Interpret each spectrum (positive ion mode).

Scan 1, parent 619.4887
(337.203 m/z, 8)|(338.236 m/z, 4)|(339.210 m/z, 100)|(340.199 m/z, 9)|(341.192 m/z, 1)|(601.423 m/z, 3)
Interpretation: Ion formula probably C36H68NaO6+. Observed at 9.2 min.

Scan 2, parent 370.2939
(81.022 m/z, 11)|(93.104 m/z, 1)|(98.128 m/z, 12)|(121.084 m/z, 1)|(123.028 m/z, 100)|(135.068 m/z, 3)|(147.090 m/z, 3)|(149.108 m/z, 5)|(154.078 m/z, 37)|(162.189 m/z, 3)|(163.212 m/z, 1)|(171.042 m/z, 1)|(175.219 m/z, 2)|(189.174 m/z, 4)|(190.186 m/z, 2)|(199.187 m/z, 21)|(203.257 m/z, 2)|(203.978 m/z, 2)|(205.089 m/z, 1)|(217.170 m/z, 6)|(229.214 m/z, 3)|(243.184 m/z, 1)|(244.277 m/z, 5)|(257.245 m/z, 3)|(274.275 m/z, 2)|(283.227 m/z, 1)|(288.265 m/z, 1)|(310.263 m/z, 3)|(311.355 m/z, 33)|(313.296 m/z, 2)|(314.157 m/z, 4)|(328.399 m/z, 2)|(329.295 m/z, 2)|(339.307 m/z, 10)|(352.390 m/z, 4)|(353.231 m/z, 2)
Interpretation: Ion formula probably C21H40NO4+. A better scan would help confirm this. Much of the strong signal is not assigned to this ion. Observed at 9.3 min.

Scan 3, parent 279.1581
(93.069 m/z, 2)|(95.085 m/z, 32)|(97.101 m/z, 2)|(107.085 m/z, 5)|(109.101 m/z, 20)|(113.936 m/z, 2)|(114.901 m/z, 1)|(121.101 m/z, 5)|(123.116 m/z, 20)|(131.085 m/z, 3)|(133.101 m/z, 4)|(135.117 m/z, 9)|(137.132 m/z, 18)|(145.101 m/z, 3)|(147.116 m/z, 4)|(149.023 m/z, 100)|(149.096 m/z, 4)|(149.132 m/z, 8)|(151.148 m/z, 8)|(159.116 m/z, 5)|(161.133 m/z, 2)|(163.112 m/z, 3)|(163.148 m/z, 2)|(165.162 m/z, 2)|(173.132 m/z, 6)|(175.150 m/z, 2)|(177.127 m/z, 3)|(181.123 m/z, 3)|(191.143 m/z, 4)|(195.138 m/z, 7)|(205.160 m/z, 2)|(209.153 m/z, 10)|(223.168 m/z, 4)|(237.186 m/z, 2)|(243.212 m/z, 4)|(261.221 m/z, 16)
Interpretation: Likely formula C16H22O4 ([M+H]+, ion C16H23O4+). A better scan would help confirm this. Estimated probability 0.92. Observed at 9.3 min.
Annotated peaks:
95.085: C7H11+
107.085: C8H11+
109.101: C8H13+
121.101: C9H13+
123.116: C9H15+
135.117: C10H15+
137.132: C10H17+
149.023: C8H5O3+
149.132: C11H17+
151.148: C11H19+
159.116: C12H15+
173.132: C13H17+
191.143: C13H19O+
195.138: C12H19O2+
209.153: C13H21O2+
Chance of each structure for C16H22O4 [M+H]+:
14% Dibutyl phthalate, CCCCOC(=O)c1ccccc1C(=O)OCCCC
3% Octyl hydrogen phthalate, CCCCCCCCOC(=O)c1ccccc1C(=O)O
83% none of these

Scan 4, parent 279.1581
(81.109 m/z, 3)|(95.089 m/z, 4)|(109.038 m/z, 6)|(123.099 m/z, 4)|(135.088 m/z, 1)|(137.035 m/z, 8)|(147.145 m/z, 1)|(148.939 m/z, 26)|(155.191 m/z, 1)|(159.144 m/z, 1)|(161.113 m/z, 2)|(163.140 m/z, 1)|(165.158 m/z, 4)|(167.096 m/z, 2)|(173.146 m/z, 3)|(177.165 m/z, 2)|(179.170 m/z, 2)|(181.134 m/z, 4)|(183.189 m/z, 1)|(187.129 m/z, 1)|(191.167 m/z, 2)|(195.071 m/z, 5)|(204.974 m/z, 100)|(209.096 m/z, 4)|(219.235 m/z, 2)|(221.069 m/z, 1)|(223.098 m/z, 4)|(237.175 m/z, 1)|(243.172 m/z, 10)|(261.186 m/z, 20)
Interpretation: Composition C16H23O4+; not identified further. A better scan would help confirm this. Much of the strong signal is not assigned to this ion. Observed at 9.3 min.

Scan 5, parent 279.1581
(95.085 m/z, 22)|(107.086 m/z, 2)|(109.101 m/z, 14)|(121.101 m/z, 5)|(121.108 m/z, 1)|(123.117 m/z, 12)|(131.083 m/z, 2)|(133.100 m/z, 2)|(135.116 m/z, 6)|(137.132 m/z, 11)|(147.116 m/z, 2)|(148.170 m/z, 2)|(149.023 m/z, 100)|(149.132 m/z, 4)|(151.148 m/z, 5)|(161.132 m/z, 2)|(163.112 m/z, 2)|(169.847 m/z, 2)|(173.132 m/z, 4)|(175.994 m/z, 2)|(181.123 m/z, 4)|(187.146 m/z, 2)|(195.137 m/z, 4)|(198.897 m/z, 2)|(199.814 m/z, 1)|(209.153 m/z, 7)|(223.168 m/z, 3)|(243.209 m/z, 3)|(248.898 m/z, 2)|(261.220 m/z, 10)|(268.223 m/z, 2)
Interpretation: Likely formula C16H22O4 ([M+H]+, ion C16H23O4+). Class: Benzene and substituted derivatives. Estimated probability 0.91. Observed at 9.4 min.
Annotated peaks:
95.085: C7H11+
109.101: C8H13+
121.101: C9H13+
123.117: C9H15+
135.116: C10H15+
137.132: C10H17+
149.023: C8H5O3+
151.148: C11H19+
173.132: C13H17+
209.153: C13H21O2+
Chance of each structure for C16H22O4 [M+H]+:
30% Dibutyl phthalate, CCCCOC(=O)c1ccccc1C(=O)OCCCC
7% Diisobutyl phthalate, CC(C)COC(=O)c1ccccc1C(=O)OCC(C)C
5% MEHP, CCCCC(CC)COC(=O)c1ccccc1C(=O)O
58% none of these

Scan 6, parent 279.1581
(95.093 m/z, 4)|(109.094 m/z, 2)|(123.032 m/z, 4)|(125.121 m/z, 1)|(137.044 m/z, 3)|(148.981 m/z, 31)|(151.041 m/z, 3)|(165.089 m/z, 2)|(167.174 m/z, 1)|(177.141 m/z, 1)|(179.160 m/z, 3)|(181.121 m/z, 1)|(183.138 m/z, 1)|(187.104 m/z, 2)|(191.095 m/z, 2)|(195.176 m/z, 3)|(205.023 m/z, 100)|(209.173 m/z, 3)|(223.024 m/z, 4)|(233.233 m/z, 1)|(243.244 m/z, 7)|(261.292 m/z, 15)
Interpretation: Composition C16H23O4+; not identified further. A better scan would help confirm this. Much of the strong signal is not assigned to this ion. Observed at 9.4 min.

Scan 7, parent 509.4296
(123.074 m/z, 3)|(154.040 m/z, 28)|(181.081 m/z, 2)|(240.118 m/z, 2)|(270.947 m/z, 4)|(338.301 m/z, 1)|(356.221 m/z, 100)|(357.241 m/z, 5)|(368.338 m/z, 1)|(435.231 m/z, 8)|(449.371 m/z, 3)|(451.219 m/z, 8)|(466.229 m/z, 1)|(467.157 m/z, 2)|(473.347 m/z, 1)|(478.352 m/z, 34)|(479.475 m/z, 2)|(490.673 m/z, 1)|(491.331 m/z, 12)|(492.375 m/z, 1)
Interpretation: Ion formula probably C30H57N2O4+. A better scan would help confirm this. Observed at 9.5 min.

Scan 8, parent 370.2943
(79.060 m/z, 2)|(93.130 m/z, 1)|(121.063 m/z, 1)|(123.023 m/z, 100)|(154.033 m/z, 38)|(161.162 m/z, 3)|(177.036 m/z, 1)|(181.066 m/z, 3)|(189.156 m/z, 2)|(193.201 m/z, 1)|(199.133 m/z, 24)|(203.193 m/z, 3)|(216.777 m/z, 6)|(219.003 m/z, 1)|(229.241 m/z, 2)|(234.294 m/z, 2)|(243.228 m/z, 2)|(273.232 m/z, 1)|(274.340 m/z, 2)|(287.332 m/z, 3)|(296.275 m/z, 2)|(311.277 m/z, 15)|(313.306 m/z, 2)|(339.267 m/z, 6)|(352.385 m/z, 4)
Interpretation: Ion formula probably C21H40NO4+. A better scan would help confirm this. Observed at 9.6 min.

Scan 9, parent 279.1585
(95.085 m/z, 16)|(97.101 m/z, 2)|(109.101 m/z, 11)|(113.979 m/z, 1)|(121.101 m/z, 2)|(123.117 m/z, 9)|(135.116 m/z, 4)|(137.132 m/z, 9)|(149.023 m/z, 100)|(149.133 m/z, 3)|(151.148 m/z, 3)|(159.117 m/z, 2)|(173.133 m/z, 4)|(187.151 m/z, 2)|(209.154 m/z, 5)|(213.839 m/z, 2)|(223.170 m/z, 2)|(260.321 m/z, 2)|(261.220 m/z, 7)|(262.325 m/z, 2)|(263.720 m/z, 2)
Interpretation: Likely formula C16H22O4 ([M+H]+, ion C16H23O4+). Class: Benzene and substituted derivatives. Estimated probability 0.95. Observed at 9.6 min.
Annotated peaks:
95.085: C7H11+
109.101: C8H13+
123.117: C9H15+
137.132: C10H17+
149.023: C8H5O3+
173.133: C13H17+
209.154: C13H21O2+
Chance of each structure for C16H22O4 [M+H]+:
30% Dibutyl phthalate, CCCCOC(=O)c1ccccc1C(=O)OCCCC
7% Diisobutyl phthalate, CC(C)COC(=O)c1ccccc1C(=O)OCC(C)C
5% MEHP, CCCCC(CC)COC(=O)c1ccccc1C(=O)O
58% none of these

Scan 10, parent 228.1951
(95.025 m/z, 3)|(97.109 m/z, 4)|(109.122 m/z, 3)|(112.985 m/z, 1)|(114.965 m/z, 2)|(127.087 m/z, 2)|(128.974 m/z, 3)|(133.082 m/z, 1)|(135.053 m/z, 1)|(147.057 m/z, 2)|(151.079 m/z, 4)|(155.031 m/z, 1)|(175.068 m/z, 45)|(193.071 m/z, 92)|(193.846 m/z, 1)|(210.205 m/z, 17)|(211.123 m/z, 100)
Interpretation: Ion formula probably C13H26NO2+. A better scan would help confirm this. Much of the strong signal is not assigned to this ion. Observed at 9.7 min.

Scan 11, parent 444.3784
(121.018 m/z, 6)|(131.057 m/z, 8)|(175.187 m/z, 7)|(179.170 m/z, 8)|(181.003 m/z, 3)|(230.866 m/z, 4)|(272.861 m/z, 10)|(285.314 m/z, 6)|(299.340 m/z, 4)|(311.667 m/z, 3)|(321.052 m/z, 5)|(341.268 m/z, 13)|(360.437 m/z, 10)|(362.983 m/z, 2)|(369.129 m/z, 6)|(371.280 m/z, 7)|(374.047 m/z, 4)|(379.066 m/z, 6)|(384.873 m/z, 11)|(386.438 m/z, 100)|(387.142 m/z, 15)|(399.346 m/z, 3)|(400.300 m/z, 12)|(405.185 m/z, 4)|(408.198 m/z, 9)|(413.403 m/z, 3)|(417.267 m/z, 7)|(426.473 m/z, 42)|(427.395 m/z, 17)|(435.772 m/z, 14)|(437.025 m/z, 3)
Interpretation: Ion formula probably C24H50N3O4+. A better scan would help confirm this. Much of the strong signal is not assigned to this ion. Observed at 9.7 min.

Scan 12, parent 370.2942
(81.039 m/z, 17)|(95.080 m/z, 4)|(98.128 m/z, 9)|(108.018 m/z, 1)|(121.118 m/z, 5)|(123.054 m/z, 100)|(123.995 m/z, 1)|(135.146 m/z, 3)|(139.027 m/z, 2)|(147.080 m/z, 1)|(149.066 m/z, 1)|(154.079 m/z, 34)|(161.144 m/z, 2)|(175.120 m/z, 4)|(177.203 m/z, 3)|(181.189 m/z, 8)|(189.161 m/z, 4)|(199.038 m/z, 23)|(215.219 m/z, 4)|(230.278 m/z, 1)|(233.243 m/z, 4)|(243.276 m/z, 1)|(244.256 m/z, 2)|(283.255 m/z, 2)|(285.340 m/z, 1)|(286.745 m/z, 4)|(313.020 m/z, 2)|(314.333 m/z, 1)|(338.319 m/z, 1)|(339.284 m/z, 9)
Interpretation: Ion formula probably C21H40NO4+. A better scan would help confirm this. Observed at 9.7 min.

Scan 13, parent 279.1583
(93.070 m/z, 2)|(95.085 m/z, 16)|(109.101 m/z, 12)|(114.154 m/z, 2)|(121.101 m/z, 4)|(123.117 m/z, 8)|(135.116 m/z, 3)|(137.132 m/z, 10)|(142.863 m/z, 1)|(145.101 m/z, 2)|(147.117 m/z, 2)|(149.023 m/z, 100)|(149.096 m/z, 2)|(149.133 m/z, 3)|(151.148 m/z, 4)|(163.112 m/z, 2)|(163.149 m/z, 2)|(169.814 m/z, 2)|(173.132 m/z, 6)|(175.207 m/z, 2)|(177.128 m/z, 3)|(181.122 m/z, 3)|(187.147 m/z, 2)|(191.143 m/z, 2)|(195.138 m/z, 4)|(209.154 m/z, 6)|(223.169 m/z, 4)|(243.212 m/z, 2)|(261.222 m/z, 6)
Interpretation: Likely formula C16H22O4 ([M+H]+, ion C16H23O4+). Class: Benzene and substituted derivatives. Estimated probability 0.93. Observed at 9.7 min.
Annotated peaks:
95.085: C7H11+
109.101: C8H13+
123.117: C9H15+
137.132: C10H17+
149.023: C8H5O3+
173.132: C13H17+
209.154: C13H21O2+
Chance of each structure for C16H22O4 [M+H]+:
30% Dibutyl phthalate, CCCCOC(=O)c1ccccc1C(=O)OCCCC
7% Diisobutyl phthalate, CC(C)COC(=O)c1ccccc1C(=O)OCC(C)C
5% MEHP, CCCCC(CC)COC(=O)c1ccccc1C(=O)O
58% none of these

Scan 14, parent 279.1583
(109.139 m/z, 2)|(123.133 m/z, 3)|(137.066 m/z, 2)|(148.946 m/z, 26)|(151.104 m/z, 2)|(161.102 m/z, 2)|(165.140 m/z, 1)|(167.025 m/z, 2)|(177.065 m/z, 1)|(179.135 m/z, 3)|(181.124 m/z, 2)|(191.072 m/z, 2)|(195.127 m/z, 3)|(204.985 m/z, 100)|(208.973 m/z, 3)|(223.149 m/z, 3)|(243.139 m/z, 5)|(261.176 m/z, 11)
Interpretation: Composition C16H23O4+; not identified further. A better scan would help confirm this. Much of the strong signal is not assigned to this ion. Observed at 9.7 min.

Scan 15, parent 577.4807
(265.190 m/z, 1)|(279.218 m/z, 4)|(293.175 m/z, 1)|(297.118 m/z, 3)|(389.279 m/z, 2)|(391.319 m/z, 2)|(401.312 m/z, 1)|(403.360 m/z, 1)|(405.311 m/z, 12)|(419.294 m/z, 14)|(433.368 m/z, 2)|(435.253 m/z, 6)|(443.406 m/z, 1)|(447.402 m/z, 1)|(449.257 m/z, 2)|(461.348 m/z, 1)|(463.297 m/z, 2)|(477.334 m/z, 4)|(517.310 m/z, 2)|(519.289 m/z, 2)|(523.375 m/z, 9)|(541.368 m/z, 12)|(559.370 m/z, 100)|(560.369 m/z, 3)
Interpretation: Ion formula probably C36H65O5+. A better scan would help confirm this. Much of the strong signal is not assigned to this ion. Observed at 9.8 min.

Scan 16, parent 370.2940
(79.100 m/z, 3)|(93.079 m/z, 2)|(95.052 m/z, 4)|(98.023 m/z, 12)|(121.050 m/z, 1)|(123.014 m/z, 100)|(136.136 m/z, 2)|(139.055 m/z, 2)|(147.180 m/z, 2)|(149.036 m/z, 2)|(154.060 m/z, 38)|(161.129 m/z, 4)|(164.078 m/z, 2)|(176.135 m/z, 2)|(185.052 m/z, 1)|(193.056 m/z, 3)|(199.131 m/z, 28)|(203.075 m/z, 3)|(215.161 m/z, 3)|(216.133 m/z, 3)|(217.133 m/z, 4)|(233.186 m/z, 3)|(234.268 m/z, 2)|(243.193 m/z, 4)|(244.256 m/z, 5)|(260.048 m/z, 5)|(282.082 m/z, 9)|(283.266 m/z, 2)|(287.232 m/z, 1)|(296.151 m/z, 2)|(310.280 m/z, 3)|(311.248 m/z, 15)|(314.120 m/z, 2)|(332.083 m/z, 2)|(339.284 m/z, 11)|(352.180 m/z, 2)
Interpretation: Ion formula probably C21H40NO4+. A better scan would help confirm this. Much of the strong signal is not assigned to this ion. Observed at 9.9 min.

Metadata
Organism: Homo sapiens
Acquired on: LTQ Velos ETD
Study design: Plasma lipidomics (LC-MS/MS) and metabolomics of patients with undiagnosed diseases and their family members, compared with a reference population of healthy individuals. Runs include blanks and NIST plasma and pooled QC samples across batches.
Method: LC-MS/MS lipidomics, positive mode
Material: blood plasma
Clinical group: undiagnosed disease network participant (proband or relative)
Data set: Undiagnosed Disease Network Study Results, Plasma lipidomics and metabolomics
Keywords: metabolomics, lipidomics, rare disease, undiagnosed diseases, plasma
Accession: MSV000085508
